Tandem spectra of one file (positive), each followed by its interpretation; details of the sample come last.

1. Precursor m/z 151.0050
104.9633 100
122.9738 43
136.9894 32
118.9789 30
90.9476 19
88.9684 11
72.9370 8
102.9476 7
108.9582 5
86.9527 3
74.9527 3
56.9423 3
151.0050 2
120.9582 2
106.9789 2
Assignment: Likely inorganic or metal-containing ion. Confidence 0.80. Retention time: 1544 s.

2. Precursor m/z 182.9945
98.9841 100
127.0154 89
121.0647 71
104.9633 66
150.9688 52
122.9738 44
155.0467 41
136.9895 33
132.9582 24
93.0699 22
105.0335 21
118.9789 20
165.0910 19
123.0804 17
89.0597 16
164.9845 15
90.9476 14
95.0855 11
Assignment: Probably not a sample metabolite as such: iron adduct ion, FeC3H11O5+. Confidence 0.94. Retention time: 1544 s.

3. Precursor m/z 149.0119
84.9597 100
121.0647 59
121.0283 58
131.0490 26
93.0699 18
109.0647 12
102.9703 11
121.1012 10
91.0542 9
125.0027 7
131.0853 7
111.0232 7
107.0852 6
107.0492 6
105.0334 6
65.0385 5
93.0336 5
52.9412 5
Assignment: Likely inorganic or metal-containing ion. This scan alone may not settle the call. Confidence 0.78. Retention time: 1545 s.

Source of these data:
Mass spectrometer: Q Exactive HF
Study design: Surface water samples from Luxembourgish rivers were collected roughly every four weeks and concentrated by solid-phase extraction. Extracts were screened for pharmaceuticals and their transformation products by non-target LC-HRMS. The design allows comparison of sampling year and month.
Setting: river, Luxembourg monitoring
Material: river surface water
Extract: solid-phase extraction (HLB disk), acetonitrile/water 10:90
Method: LC-HRMS Q Exactive HF, positive mode
Study: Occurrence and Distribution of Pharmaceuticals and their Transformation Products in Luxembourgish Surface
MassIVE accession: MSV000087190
